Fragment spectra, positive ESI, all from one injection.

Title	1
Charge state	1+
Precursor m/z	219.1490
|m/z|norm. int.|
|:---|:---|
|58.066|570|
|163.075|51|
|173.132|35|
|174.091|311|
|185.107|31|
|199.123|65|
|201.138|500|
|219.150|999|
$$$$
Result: Tentatively 5-MeO-DMT, COc1ccc2[nH]cc(CCN(C)C)c2c1 or a related isomer (C13H18N2O, [M+H]+). Likely class: Indoles and derivatives. It comes off at 5.1 min.
Assigned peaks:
58.066 = C3H8N+ (C10H11NO lost)
174.091 = C11H12NO+ (C2H7N lost)
185.107 = C12H13N2+ (CH6O lost)
201.138 = C13H17N2+ (H2O lost)
219.150 = C13H19N2O+ (precursor)
Structure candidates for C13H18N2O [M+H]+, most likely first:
5-MeO-DMT, COc1ccc2[nH]cc(CCN(C)C)c2c1 26%
O-Methylpsilocine, COc1cccc2[nH]cc(CCN(C)C)c12 5%
3-[2-(dimethylamino)ethyl]-6-methyl-1H-indol-4-ol, Cc1cc(O)c2c(CCN(C)C)c[nH]c2c1 3%
other 66%

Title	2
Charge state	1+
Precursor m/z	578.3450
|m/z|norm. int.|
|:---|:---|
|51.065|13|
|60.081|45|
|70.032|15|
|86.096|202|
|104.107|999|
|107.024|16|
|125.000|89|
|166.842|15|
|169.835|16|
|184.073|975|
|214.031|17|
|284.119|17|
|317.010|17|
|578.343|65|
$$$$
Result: Likely the lipid PC 20:2;O (C28H52NO9P, [M+H]+). It comes off at 5.1 min.
Assigned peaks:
60.081 = C3H10N+
86.096 = C5H12N+
104.107 = C5H14NO+
125.000 = C2H6O4P+
184.073 = C5H15NO4P+
578.343 = C28H53NO9P+ (precursor)

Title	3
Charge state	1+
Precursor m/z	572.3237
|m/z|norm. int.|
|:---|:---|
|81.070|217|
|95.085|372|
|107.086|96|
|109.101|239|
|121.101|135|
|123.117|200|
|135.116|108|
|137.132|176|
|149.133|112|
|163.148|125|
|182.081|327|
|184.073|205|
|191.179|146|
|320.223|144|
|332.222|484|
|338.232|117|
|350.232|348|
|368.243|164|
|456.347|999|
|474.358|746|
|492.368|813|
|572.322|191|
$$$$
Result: Precursor loses SO3 to 492.368. By mass alone: 163.148 C12H19+, 149.133 C11H17+, 137.132 C10H17+, 123.117 C9H15+, 109.101 C8H13+, 107.086 C8H11+, 95.085 C7H11+, 81.070 C6H9+. Tentative formulas, best first: C29H52NO6P2+ (score 0.09, explains 100%). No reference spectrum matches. It comes off at 5.2 min.

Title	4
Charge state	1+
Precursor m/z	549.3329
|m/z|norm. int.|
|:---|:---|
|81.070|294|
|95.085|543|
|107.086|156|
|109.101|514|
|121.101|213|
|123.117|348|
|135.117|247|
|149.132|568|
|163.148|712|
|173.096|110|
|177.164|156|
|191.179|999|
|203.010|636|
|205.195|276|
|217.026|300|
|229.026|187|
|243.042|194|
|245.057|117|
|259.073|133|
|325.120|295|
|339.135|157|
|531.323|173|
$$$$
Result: Precursor loses H2O to 531.323. Tentative formulas, best first: C31H50O6P+ (score 0.86, explains 100%). Top candidate: [M+H]+ of C31H49O6P. Assuming C31H50O6P+: peaks explained: 531.323 C31H48O5P+, 339.135 C17H24O5P+, 325.120 C16H22O5P+, 259.073 C11H16O5P+, 245.057 C10H14O5P+, 243.042 C10H12O5P+, 229.026 C9H10O5P+, 217.026 C8H10O5P+, 205.195 C15H25+, 203.010 C7H8O5P+, 191.179 C14H23+, 177.164 C13H21+, 173.096 C12H13O+, 163.148 C12H19+, 149.132 C11H17+, 123.117 C9H15+, 109.101 C8H13+, 107.086 C8H11+, 95.085 C7H11+, 81.070 C6H9+. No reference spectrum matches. It comes off at 5.2 min.

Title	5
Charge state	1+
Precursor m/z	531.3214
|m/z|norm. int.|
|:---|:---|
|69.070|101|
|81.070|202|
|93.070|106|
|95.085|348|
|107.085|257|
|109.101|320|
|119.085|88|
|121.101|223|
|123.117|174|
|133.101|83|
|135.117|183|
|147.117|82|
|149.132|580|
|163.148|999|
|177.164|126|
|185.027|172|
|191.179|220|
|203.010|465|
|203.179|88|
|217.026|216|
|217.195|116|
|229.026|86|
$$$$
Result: By mass alone: 163.148 C12H19+, 149.132 C11H17+, 147.117 C11H15+, 133.101 C10H13+, 123.117 C9H15+, 119.085 C9H11+, 109.101 C8H13+, 107.085 C8H11+, 95.085 C7H11+, 93.070 C7H9+, 81.070 C6H9+, 69.070 C5H9+. No formula scored well. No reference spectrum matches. It comes off at 5.2 min.

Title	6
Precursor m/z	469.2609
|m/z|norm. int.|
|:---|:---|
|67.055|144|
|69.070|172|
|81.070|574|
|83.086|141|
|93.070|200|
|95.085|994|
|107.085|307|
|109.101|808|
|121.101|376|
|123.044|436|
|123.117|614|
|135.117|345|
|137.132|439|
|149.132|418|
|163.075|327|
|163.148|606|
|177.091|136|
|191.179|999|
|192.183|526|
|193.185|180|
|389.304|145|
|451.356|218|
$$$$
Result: Precursor loses SO3 to 389.304. Tentative formulas, best first: C25H41O6S+ (score 0.54, explains 87%). Assuming C25H41O6S+: fragments: 389.304 C25H41O3+, 191.179 C14H23+, 177.091 C11H13O2+, 163.148 C12H19+, 163.075 C10H11O2+, 149.132 C11H17+, 137.132 C10H17+, 123.117 C9H15+, 123.044 C7H7O2+, 109.101 C8H13+, 107.085 C8H11+, 95.085 C7H11+, 93.070 C7H9+, 83.086 C6H11+, 81.070 C6H9+, 69.070 C5H9+, 67.055 C5H7+. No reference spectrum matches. It comes off at 5.2 min.

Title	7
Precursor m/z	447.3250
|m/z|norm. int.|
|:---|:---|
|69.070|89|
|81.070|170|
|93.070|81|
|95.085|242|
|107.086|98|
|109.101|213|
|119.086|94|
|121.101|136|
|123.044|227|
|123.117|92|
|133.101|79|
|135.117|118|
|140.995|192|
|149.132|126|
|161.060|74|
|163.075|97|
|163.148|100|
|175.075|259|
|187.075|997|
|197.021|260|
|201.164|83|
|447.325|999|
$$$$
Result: Tentative formulas, best first: C31H43O2+ (score 0.60, explains 88%). Assuming C31H43O2+: main product ions: 201.164 C15H21+, 187.075 C12H11O2+, 175.075 C11H11O2+, 163.148 C12H19+, 163.075 C10H11O2+, 161.060 C10H9O2+, 149.132 C11H17+, 133.101 C10H13+, 123.117 C9H15+, 123.044 C7H7O2+, 119.086 C9H11+, 109.101 C8H13+, 107.086 C8H11+, 95.085 C7H11+, 93.070 C7H9+, 81.070 C6H9+, 69.070 C5H9+. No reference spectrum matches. It comes off at 5.2 min.

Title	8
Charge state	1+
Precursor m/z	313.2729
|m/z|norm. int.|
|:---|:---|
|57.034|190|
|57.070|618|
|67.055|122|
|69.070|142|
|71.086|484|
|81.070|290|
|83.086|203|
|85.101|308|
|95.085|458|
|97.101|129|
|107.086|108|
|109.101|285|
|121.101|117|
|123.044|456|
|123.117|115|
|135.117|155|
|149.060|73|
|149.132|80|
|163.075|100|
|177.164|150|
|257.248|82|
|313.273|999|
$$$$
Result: Likely the lipid MG 16:0 (C19H38O4, [M+H-H2O]+). It comes off at 5.2 min.
Assigned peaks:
57.034 = C3H5O+
57.070 = C4H9+
67.055 = C5H7+
69.070 = C5H9+
71.086 = C5H11+
81.070 = C6H9+
83.086 = C6H11+
85.101 = C6H13+
95.085 = C7H11+
97.101 = C7H13+
107.086 = C8H11+
109.101 = C8H13+
123.117 = C9H15+ (C10H22O3 lost)
149.132 = C11H17+ (C8H20O3 lost)
257.248 = C16H33O2+ (C3H4O lost)
313.273 = C19H37O3+ (precursor)

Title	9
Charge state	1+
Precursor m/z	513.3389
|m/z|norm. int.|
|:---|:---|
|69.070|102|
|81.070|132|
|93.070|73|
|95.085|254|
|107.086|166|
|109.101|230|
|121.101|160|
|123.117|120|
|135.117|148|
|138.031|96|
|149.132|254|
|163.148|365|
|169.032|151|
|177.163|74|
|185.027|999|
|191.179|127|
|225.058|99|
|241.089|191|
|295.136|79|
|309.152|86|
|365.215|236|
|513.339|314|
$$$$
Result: By mass alone: 163.148 C12H19+, 149.132 C11H17+, 123.117 C9H15+, 109.101 C8H13+, 107.086 C8H11+, 95.085 C7H11+, 93.070 C7H9+, 81.070 C6H9+, 69.070 C5H9+. Tentative formulas, best first: C32H49O3S+ (score 0.18, explains 100%). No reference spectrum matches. It comes off at 5.2 min.

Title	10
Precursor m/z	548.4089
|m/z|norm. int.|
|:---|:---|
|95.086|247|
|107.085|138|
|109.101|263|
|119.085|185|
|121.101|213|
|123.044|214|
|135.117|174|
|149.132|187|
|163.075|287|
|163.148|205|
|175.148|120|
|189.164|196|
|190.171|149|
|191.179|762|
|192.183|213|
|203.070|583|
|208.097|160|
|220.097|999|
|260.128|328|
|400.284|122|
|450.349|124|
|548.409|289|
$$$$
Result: Tentative formulas, best first: C36H54NO3+ (score 0.55, explains 95%). Assuming C36H54NO3+: fragments: 400.284 C25H38NO3+, 260.128 C15H18NO3+, 220.097 C12H14NO3+, 208.097 C11H14NO3+, 203.070 C12H11O3+, 191.179 C14H23+, 189.164 C14H21+, 175.148 C13H19+, 163.148 C12H19+, 163.075 C10H11O2+, 149.132 C11H17+, 123.044 C7H7O2+, 119.085 C9H11+, 109.101 C8H13+, 107.085 C8H11+, 95.086 C7H11+. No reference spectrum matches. It comes off at 5.3 min.

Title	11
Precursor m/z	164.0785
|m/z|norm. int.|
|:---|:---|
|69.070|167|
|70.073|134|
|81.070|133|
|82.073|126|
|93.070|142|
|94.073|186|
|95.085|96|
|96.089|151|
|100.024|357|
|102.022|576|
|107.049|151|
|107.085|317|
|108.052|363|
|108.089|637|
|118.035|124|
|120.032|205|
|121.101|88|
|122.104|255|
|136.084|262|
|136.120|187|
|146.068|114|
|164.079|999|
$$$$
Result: The ion is C10H11O2+. The selected precursor is its M+1 isotope peak. It comes off at 5.3 min.

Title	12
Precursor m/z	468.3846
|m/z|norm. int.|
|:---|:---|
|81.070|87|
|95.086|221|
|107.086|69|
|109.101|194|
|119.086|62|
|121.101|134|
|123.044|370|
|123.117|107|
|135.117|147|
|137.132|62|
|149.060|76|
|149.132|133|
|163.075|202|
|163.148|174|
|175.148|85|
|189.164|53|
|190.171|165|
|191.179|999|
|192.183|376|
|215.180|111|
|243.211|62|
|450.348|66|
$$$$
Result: By mass alone: 163.148 C12H19+, 149.132 C11H17+, 137.132 C10H17+, 123.117 C9H15+, 123.044 C7H7O2+, 119.086 C9H11+, 109.101 C8H13+, 107.086 C8H11+, 95.086 C7H11+, 81.070 C6H9+. No formula scored well. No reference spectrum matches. It comes off at 5.3 min.

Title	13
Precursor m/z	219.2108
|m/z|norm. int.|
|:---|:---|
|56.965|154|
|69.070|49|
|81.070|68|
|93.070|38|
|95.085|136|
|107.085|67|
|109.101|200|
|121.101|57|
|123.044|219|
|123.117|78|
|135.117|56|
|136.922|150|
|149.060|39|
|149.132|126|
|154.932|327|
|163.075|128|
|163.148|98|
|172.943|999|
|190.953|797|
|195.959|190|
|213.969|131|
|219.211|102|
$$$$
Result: The ion is C16H27+. A better scan would help confirm this. Some main peaks are unassigned, so the spectrum may be mixed. It comes off at 5.3 min.

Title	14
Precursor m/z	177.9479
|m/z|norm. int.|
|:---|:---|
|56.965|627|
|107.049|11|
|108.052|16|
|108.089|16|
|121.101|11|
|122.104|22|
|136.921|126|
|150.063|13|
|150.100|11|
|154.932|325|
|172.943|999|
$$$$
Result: Reads as inorganic or metal-containing ion. It comes off at 5.4 min.

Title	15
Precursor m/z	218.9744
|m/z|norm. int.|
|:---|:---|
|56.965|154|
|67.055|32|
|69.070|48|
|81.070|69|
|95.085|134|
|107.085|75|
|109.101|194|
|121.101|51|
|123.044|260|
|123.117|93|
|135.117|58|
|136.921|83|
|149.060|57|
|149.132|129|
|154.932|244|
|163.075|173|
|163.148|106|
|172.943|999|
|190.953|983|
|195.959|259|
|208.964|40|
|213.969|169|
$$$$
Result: Reads as inorganic or metal-containing ion. It comes off at 5.4 min.

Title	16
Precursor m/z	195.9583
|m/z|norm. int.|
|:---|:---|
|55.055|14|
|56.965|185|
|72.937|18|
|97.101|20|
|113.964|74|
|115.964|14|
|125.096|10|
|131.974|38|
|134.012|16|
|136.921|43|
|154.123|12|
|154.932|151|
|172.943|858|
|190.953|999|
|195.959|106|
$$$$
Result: Reads as inorganic or metal-containing ion. It comes off at 5.4 min.

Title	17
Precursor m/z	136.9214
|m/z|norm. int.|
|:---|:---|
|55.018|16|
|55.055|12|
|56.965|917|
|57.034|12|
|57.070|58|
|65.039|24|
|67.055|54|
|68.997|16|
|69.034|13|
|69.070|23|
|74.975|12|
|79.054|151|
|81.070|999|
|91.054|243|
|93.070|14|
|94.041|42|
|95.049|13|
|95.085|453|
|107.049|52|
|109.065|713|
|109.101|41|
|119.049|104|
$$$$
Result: Precursor loses SO3 to 56.965. No formula scored well. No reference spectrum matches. It comes off at 5.4 min.

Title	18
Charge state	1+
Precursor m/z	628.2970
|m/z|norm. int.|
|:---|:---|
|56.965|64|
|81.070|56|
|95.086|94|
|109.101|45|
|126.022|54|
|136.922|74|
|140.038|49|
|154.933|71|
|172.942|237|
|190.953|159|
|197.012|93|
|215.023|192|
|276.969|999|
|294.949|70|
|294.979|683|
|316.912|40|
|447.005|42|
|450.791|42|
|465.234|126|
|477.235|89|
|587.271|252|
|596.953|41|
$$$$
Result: By mass alone: 95.086 C7H11+, 81.070 C6H9+. No formula scored well. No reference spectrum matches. It comes off at 5.4 min.

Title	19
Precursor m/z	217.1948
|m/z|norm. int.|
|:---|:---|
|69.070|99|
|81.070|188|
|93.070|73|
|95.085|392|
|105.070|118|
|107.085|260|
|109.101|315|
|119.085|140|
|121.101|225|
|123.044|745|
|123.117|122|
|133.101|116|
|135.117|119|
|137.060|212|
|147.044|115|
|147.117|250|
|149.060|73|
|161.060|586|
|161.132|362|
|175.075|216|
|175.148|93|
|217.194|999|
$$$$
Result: Ion formula probably C16H25+. It comes off at 5.4 min.
Assigned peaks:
69.070 = C5H9+ (C11H16 lost)
81.070 = C6H9+ (C10H16 lost)
93.070 = C7H9+ (C9H16 lost)
95.085 = C7H11+ (C9H14 lost)
105.070 = C8H9+ (C8H16 lost)
107.085 = C8H11+ (C8H14 lost)
109.101 = C8H13+ (C8H12 lost)
119.085 = C9H11+ (C7H14 lost)
123.117 = C9H15+ (C7H10 lost)
133.101 = C10H13+ (C6H12 lost)
147.117 = C11H15+ (C5H10 lost)
161.132 = C12H17+ (C4H8 lost)
175.148 = C13H19+ (C3H6 lost)
217.194 = C16H25+ (precursor)

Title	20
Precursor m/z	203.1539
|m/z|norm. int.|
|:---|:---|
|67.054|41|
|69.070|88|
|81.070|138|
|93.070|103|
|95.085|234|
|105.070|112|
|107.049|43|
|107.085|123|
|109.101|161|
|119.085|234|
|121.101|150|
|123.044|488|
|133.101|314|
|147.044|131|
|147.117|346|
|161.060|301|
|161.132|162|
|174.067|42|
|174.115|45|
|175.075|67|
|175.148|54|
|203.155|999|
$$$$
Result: By mass alone: 161.132 C12H17+, 147.117 C11H15+, 133.101 C10H13+, 119.085 C9H11+, 109.101 C8H13+, 107.085 C8H11+, 105.070 C8H9+, 95.085 C7H11+, 93.070 C7H9+, 81.070 C6H9+, 69.070 C5H9+, 67.054 C5H7+. No formula scored well. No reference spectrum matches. It comes off at 5.4 min.

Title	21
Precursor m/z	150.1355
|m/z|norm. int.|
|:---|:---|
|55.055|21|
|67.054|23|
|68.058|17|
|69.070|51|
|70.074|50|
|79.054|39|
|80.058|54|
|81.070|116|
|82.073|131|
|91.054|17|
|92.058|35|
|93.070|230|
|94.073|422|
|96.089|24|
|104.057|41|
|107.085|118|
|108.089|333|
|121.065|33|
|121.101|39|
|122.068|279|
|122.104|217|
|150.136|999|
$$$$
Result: The ion is C11H17+. The selected precursor is its M+1 isotope peak. It comes off at 5.4 min.

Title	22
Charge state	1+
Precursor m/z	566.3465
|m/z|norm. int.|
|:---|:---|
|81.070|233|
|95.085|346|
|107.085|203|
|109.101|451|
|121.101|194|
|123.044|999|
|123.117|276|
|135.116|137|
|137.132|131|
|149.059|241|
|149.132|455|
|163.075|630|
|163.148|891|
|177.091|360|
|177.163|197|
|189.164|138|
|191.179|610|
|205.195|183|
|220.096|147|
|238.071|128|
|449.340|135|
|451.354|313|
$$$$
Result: Tentative formulas, best first: C34H48NO6+ (score 0.62, explains 95%); C27H53NO9P+ (score 0.13, explains 100%). Assuming C34H48NO6+: main product ions: 449.340 C31H45O2+, 238.071 C11H12NO5+, 220.096 C12H14NO3+, 205.195 C15H25+, 191.179 C14H23+, 189.164 C14H21+, 177.163 C13H21+, 177.091 C11H13O2+, 163.148 C12H19+, 163.075 C10H11O2+, 149.132 C11H17+, 149.059 C9H9O2+, 137.132 C10H17+, 123.117 C9H15+, 123.044 C7H7O2+, 109.101 C8H13+, 107.085 C8H11+, 95.085 C7H11+, 81.070 C6H9+. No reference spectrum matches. It comes off at 5.5 min.

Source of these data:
Source given for the study: environmental samples
Mass spectrometer: Q Exactive
Preparation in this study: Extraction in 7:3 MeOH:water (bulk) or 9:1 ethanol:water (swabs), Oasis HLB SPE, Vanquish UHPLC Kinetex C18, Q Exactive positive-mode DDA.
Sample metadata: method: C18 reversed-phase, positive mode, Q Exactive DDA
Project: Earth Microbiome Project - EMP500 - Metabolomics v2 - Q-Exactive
